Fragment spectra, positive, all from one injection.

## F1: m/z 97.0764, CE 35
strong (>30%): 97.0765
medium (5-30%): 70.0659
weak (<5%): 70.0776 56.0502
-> Best ion formula, uncertain: C5H9N2+. Estimated probability 0.52. RT = 6.4 min.
Fragment ions: 97.0765: precursor; 70.0659: C4H8N+ loss of HCN; 56.0502: C3H6N+ loss of C2H3N

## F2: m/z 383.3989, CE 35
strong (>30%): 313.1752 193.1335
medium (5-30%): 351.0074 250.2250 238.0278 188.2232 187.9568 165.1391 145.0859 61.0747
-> Low-mass fragments fit 165.1391 C10H17N2+, 145.0859 C7H13O3+. RT = 6.4 min

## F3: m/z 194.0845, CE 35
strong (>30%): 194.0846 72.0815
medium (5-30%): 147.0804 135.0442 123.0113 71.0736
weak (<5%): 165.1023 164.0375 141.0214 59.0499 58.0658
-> Best ion formula, uncertain: C7H16NO3S+. Estimated probability 0.77. RT = 6.4 min.
Fragment ions: 194.0846: precursor; 123.0113: C3H7O3S+ loss of C4H9N; 72.0815: C4H10N+; 58.0658: C3H8N+

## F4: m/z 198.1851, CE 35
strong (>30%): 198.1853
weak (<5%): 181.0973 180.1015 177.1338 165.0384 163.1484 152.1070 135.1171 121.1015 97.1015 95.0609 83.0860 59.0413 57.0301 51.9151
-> Best ion formula, uncertain: C12H24NO+. RT = 6.4 min

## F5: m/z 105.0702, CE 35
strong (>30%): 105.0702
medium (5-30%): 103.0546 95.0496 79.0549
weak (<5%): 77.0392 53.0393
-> Ion formula C8H9+; adduct and structure open. RT = 6.4 min

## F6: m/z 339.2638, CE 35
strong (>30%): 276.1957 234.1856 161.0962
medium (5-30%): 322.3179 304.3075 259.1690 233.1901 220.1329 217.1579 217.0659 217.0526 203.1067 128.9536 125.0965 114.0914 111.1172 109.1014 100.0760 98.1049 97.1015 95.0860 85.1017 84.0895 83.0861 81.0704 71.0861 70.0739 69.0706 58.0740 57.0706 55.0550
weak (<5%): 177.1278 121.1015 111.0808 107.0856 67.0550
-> Ranked ion formulas (unconfirmed): C19H35N2O3+ 0.52. If right, neutral C19H34N2O3, [M+H]+. If C19H35N2O3+: assigned ions: 276.1957 C17H26NO2+, 234.1856 C15H24NO+, 233.1901 C16H25O+, 177.1278 C12H17O+, 161.0962 C11H13O+, 125.0965 C8H13O+, 121.1015 C9H13+, 114.0914 C6H12NO+, 111.1172 C8H15+, 111.0808 C7H11O+, 109.1014 C8H13+, 107.0856 C8H11+, 100.0760 C5H10NO+, 97.1015 C7H13+, 95.0860 C7H11+, 85.1017 C6H13+, 83.0861 C6H11+, 81.0704 C6H9+, 71.0861 C5H11+, 69.0706 C5H9+, 67.0550 C5H7+, 57.0706 C4H9+, 55.0550 C4H7+. RT = 6.4 min

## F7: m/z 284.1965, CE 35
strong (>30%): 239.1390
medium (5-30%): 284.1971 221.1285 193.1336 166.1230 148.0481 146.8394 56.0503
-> Best ion formula, uncertain: C14H26N3O3+. This scan alone may not settle the call. Estimated probability 0.84. RT = 6.5 min.
Fragment ions: 284.1971: precursor; 239.1390: C12H19N2O3+ loss of C2H7N; 221.1285: C12H17N2O2+ loss of C2H9NO; 193.1336: C11H17N2O+ loss of C3H9NO2; 166.1230: C10H16NO+; 56.0503: C3H6N+

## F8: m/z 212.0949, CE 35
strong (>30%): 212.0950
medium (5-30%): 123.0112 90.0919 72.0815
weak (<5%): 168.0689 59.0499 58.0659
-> Ion formula C7H18NO4S+; adduct and structure open. Estimated probability 1.00. RT = 6.5 min.
Fragment ions: 212.0950: precursor; 168.0689: C5H14NO3S+ loss of C2H4O; 123.0112: C3H7O3S+ loss of C4H11NO; 90.0919: C4H12NO+; 72.0815: C4H10N+; 59.0499: C3H7O+; 58.0659: C3H8N+
Structure candidates for C7H17NO4S [M+H]+, most likely first: C[N+](C)(CCO)CCCS(=O)(=O)[O-]: 30%; none of these: 70%

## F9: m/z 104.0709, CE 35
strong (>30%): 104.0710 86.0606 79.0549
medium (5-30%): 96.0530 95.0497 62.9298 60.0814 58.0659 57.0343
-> [M+H]+ of C4H9NO2, probably 3-aminoisobutanoic acid, CC(CN)C(=O)O. This scan alone may not settle the call. Estimated probability 0.74. RT = 6.5 min.
Fragment ions: 104.0710: precursor; 86.0606: C4H8NO+ loss of H2O; 60.0814: C3H10N+ loss of CO2; 58.0659: C3H8N+ loss of CH2O2; 57.0343: C3H5O+ loss of CH5NO
Structure candidates for C4H9NO2 [M+H]+, most likely first: 3-aminoisobutanoic acid, CC(CN)C(=O)O: 74%; none of these: 26%

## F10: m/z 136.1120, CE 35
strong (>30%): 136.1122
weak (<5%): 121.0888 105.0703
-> Ion formula C9H14N+; adduct and structure open. This scan alone may not settle the call. Estimated probability 0.98. RT = 6.5 min.
Fragment ions: 136.1122: precursor; 121.0888: C8H11N+•; 105.0703: C8H9+ loss of CH5N

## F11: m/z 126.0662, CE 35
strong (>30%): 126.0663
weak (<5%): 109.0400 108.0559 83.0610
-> [M+H]+ of C5H7N3O; best candidate, uncertain: 5-methylcytosine, Cc1cnc(=O)[nH]c1N. Estimated probability 0.52. RT = 6.5 min.
Fragment ions: 126.0663: precursor; 109.0400: C5H5N2O+ loss of NH3; 108.0559: C5H6N3+ loss of H2O; 83.0610: C4H7N2+ loss of HNCO
Structure candidates for C5H7N3O [M+H]+, most likely first: 5-methylcytosine, Cc1cnc(=O)[nH]c1N: 52%; 1-Methylcytosine, Cn1ccc(N)nc1=O: 4%; none of these: 44%

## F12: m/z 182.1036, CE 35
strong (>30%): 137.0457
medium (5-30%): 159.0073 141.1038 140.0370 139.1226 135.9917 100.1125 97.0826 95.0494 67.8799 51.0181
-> Best ion formula, uncertain: C7H12N5O+. This scan alone may not settle the call. Estimated probability 0.76. RT = 6.5 min.
Fragment ions: 137.0457: C5H5N4O+ loss of C2H7N

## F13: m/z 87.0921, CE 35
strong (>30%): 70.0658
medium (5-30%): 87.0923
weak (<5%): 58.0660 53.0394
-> Likely formula C4H10N2 ([M+H]+, ion C4H11N2+). Estimated probability 0.85. RT = 6.5 min.
Fragment ions: 87.0923: precursor; 70.0658: C4H8N+ loss of NH3
Structure candidates for C4H10N2 [M+H]+, most likely first: 2-methylprop-1-ene-1,1-diamine, CC(C)=C(N)N: 11%; 1-imino-2-methylpropan-2-amine, CC(C)(N)C=N: 4%; but-3-ene-1,1-diamine, C=CCC(N)N: 4%; 2-(methylideneamino)propan-2-amine, C=NC(C)(C)N: 4%; pyrrolidin-3-amine, NC1CCNC1: 3%; none of these: 74%

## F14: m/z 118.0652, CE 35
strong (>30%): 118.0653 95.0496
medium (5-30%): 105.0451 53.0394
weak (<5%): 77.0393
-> Best ion formula, uncertain: C8H8N+. RT = 6.5 min

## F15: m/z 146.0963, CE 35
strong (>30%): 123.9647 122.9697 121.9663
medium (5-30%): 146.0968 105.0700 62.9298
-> Ion formula C10H12N+; adduct and structure open. This ion alone may not settle the call. Some main peaks are unassigned, so the spectrum may be mixed. RT = 6.6 min

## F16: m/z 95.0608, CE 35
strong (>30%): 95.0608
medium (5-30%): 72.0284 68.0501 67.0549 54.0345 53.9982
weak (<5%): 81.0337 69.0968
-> Precursor loses HCN to 68.0501. Low-mass fragments fit 68.0501 C4H6N+, 67.0549 C5H7+. The spectrum may be mixed. RT = 6.6 min

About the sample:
Acquired on: Q Exactive
Material: standard mix of compounds in water
Run type: standard
Method: HILIC positive mode DDA
Sample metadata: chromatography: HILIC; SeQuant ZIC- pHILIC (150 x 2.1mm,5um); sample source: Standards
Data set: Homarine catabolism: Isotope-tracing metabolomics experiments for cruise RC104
